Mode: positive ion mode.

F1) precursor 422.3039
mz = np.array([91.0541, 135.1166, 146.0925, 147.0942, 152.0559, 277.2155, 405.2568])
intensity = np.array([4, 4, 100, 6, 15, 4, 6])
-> Candidate ion formulas, none certain: C23H40N3O4+ (score 0.15, explains 65%). By mass alone: 146.0925 C5H12N3O2+. Retention time: 1082 s.

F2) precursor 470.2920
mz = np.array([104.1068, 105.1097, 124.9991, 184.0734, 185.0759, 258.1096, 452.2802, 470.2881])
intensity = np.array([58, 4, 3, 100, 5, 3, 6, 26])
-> Tentatively the lipid LPC 13:0;O (C21H44NO8P, [M+H]+). Retention time: 1096 s.
Peak assignments: m/z 470.2881 C21H45NO8P+ precursor; m/z 184.0734 C5H15NO4P+; m/z 104.1068 C5H14NO+

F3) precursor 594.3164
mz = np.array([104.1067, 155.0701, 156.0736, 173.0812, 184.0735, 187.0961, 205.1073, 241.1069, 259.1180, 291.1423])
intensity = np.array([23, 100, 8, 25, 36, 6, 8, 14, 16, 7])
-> By mass alone: 173.0812 C8H13O4+, 155.0701 C8H11O3+, 104.1067 C5H14NO+. Retention time: 1126 s.

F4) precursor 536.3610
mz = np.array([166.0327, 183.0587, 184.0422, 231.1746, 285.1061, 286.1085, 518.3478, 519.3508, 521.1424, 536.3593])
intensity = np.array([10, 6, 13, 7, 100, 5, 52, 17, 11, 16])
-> Tentative composition C30H50NO7+. This spectrum alone may not be enough to confirm it. Some main peaks are unassigned, so the spectrum may be mixed. Retention time: 1156 s.

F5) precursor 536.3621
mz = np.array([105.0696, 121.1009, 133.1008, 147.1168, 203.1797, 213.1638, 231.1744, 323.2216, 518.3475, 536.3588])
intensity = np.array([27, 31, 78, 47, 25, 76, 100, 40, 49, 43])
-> Tentative composition C30H50NO7+. This spectrum alone may not be enough to confirm it. Retention time: 1178 s.
Peak assignments: m/z 536.3588 C30H50NO7+ precursor; m/z 518.3475 C30H48NO6+; m/z 323.2216 C19H31O4+; m/z 231.1744 C16H23O+; m/z 213.1638 C16H21+; m/z 203.1797 C15H23+; m/z 147.1168 C11H15+; m/z 133.1008 C10H13+; m/z 121.1009 C9H13+; m/z 105.0696 C8H9+

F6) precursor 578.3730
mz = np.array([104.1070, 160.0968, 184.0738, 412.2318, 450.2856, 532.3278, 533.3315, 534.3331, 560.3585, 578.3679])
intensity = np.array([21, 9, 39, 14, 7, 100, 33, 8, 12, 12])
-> Mass differences fit H2O to 560.3585, C2H6O to 532.3278. By mass alone: 160.0968 C7H14NO3+, 104.1070 C5H14NO+. Retention time: 1208 s.

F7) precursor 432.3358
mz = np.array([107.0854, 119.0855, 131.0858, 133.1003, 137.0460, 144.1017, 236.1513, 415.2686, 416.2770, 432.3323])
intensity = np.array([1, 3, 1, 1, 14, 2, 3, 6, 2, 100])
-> By mass alone: 144.1017 C7H14NO2+, 137.0460 C5H5N4O+, 131.0858 C10H11+, 119.0855 C9H11+, 107.0854 C8H11+. Retention time: 1238 s.

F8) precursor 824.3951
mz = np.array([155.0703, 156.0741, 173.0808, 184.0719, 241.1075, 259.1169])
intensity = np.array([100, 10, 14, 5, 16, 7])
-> By mass alone: 173.0808 C8H13O4+, 155.0703 C8H11O3+. Retention time: 1255 s.

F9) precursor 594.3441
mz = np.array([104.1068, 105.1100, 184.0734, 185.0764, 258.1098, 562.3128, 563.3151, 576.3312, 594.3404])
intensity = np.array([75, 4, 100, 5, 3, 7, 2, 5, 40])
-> Candidate ion formulas, none certain: C28H53NO10P+ (score 0.75, explains 77%); C33H49NNaO7+ (score 0.22, explains 81%). The first would be C28H52NO10P as [M+H]+. Under C28H53NO10P+: fragments: 576.3312 C28H51NO9P+, 562.3128 C27H49NO9P+, 184.0734 C5H15NO4P+, 104.1068 C5H14NO+. Retention time: 1260 s.

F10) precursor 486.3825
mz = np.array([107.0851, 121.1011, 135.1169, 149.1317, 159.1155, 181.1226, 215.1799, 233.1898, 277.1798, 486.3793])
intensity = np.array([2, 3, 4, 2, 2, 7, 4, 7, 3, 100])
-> Tentative composition C27H52NO6+. Retention time: 1360 s.
Peak assignments: m/z 486.3793 C27H52NO6+ precursor; m/z 233.1898 C16H25O+; m/z 215.1799 C16H23+; m/z 181.1226 C11H17O2+; m/z 149.1317 C11H17+; m/z 135.1169 C10H15+; m/z 121.1011 C9H13+; m/z 107.0851 C8H11+

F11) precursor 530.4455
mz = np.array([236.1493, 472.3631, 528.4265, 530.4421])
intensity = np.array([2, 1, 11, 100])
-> Tentative composition C30H60NO6+. Retention time: 1436 s.

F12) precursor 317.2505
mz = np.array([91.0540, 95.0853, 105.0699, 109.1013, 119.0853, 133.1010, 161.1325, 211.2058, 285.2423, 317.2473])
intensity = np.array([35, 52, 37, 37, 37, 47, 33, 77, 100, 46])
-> Tentative composition C21H33O2+. Retention time: 1468 s.
Peak assignments: m/z 317.2473 C21H33O2+ precursor; m/z 211.2058 C14H27O+; m/z 161.1325 C12H17+; m/z 133.1010 C10H13+; m/z 119.0853 C9H11+; m/z 109.1013 C8H13+; m/z 105.0699 C8H9+; m/z 95.0853 C7H11+; m/z 91.0540 C7H7+

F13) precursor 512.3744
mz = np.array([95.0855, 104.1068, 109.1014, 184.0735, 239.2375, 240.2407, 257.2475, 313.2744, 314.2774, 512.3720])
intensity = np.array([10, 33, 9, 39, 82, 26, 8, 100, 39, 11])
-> Candidate ion formulas, none certain: C25H55NO7P+ (score 0.38, explains 75%). By mass alone: 109.1014 C8H13+, 104.1068 C5H14NO+, 95.0855 C7H11+. Retention time: 1493 s.

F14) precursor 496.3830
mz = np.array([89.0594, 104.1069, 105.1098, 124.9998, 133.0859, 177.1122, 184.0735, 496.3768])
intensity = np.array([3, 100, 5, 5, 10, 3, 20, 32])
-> Candidate ion formulas, none certain: C32H50NO3+ (score 0.53, explains 55%). By mass alone: 133.0859 C6H13O3+, 104.1069 C5H14NO+. Retention time: 1540 s.

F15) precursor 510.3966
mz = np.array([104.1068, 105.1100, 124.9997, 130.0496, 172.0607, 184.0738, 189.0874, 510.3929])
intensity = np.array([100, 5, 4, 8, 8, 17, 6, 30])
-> Probably LPC O-18:0, C26H56NO6P, as [M+H]+. Retention time: 1570 s.
Peak assignments: m/z 510.3929 C26H57NO6P+ precursor; m/z 184.0738 C5H15NO4P+; m/z 130.0496 C5H8NO3+; m/z 104.1068 C5H14NO+

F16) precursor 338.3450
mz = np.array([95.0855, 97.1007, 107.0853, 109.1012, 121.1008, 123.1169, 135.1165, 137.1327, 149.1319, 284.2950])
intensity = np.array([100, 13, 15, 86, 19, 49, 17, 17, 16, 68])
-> Tentative composition C22H44NO+. This spectrum alone may not be enough to confirm it. Retention time: 1621 s.
Peak assignments: m/z 284.2950 C18H38NO+; m/z 149.1319 C11H17+; m/z 137.1327 C10H17+; m/z 135.1165 C10H15+; m/z 123.1169 C9H15+; m/z 121.1008 C9H13+; m/z 109.1012 C8H13+; m/z 107.0853 C8H11+; m/z 97.1007 C7H13+; m/z 95.0855 C7H11+

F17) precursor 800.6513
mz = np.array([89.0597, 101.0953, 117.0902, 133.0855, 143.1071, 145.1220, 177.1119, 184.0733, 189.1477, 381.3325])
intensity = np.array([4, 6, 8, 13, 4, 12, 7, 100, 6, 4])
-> By mass alone: 145.1220 C8H17O2+, 133.0855 C6H13O3+. Retention time: 1641 s.

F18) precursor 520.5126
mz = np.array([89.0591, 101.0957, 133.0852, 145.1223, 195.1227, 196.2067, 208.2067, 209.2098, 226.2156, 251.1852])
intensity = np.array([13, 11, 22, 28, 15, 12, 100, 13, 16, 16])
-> Probably Cer 34:1;O2, C34H67NO3, as [M+H-H2O]+. Retention time: 1712 s.
Peak assignments: m/z 226.2156 C14H28NO+; m/z 208.2067 C14H26N+; m/z 196.2067 C13H26N+; m/z 145.1223 C8H17O2+; m/z 101.0957 C6H13O+

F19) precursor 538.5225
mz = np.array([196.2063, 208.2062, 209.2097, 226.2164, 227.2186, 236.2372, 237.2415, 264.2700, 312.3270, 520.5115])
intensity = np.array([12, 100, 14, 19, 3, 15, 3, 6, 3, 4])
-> Tentatively the lipid Cer 34:1;O2 (C34H67NO3, [M+H]+). Retention time: 1714 s.
Peak assignments: m/z 236.2372 C16H30N+; m/z 226.2164 C14H28NO+; m/z 208.2062 C14H26N+; m/z 196.2063 C13H26N+

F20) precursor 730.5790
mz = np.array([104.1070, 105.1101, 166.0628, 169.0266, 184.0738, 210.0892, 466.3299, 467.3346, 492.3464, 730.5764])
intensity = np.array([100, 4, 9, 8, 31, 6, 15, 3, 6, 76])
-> Ion C41H81NO7P+, likely [M+H]+ of C41H80NO7P; structure open. Likely class: Glycerophospholipids. Retention time: 1733 s.
Peak assignments: m/z 730.5764 C41H81NO7P+ precursor; m/z 466.3299 C23H49NO6P+; m/z 210.0892 C7H17NO4P+; m/z 184.0738 C5H15NO4P+; m/z 169.0266 C4H10O5P+; m/z 166.0628 C5H13NO3P+; m/z 104.1070 C5H14NO+

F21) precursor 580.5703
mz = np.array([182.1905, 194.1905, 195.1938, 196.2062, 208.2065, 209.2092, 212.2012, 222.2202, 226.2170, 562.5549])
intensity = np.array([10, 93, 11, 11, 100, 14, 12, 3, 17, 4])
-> Tentatively the lipid Cer 37:1;O2 (C37H73NO3, [M+H]+). Retention time: 1799 s.
Peak assignments: m/z 562.5549 C37H72NO2+; m/z 226.2170 C14H28NO+; m/z 212.2012 C13H26NO+; m/z 208.2065 C14H26N+; m/z 196.2062 C13H26N+; m/z 194.1905 C13H24N+; m/z 182.1905 C12H24N+

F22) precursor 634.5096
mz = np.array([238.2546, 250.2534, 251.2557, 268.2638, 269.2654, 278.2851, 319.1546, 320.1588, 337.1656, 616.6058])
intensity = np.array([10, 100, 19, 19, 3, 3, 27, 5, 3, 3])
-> Candidate ion formulas, none certain: C38H68NO6+ (score 0.68, explains 54%). Under C38H68NO6+: main product ions: 319.1546 C18H23O5+, 268.2638 C17H34NO+, 250.2534 C17H32N+. Retention time: 1852 s.

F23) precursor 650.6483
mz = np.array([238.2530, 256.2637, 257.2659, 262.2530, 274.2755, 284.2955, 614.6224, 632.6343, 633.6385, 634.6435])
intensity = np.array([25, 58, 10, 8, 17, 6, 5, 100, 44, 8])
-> Tentatively the lipid Cer 42:1;O2 (C42H83NO3, [M+H]+). Retention time: 1953 s.
Peak assignments: m/z 632.6343 C42H82NO2+; m/z 614.6224 C42H80NO+; m/z 284.2955 C18H38NO+; m/z 262.2530 C18H32N+; m/z 256.2637 C16H34NO+; m/z 238.2530 C16H32N+

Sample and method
Source given for the study: freshwater phytoplankton environmental sample
MS platform: impact
Method: C18 reversed-phase, ESI positive, Bruker Impact HD QTOF
Extract: 75% methanol in water
Material: plankton net biomass from pond surface water
Setting: eutrophic fishpond
Data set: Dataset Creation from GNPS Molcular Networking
